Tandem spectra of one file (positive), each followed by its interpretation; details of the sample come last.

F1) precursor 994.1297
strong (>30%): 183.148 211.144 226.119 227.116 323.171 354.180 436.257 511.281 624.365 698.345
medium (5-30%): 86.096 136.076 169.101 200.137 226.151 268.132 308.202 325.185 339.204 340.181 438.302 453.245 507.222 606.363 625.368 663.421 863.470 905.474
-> Low-mass fragments fit 169.101 C13H13+, 86.096 C5H12N+. Commonly read as 86.096 (leucine or isoleucine immonium), though other structures fit. No confident formula. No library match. Retention 315 s.

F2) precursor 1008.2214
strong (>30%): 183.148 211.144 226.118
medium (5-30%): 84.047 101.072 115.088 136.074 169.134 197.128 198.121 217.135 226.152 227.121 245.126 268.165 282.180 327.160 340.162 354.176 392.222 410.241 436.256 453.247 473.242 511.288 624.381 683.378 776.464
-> Low-mass fragments fit 169.134 C9H17N2O+, 101.072 C4H9N2O+. No confident formula. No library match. Retention 312 s.

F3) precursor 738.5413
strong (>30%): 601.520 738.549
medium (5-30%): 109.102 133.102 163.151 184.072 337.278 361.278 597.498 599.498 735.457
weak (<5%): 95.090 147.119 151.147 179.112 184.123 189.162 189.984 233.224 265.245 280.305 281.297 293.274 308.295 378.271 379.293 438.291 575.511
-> Low-mass fragments fit 133.102 C10H13+. Formula candidates: C44H72N3O6+, score 0.10. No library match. Retention 585 s.

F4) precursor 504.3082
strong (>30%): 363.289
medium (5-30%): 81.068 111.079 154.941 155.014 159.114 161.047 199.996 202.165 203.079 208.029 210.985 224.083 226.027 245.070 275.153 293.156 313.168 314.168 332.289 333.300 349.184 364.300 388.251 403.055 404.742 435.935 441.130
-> Ion formula probably C25H47NO7P+. Class: Glycerophospholipids. Retention 386 s.
Peak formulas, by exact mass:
  199.996 C3H7NO7P+
  226.027 C9H9NO4P+
  275.153 C16H21NO3+•
  333.300 C19H41O4+
  363.289 C23H39O3+

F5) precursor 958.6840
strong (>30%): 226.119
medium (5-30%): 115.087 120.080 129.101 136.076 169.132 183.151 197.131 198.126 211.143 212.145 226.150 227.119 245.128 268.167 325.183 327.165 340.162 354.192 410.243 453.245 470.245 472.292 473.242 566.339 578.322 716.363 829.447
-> Low-mass fragments fit 136.076 C8H10NO+, 120.080 C8H10N+, 115.087 C5H11N2O+. No confident formula. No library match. Retention 318 s.

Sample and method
Species: Homo sapiens
Mass spectrometer: maXis
Sample: extract: methanol-water (4:1); clinical group: healthy; material: breast milk; method: positive ESI, C18 RP-UPLC, maXis Impact, 10 uL injection
Keywords: breast milk, GNPS, SEED CMI
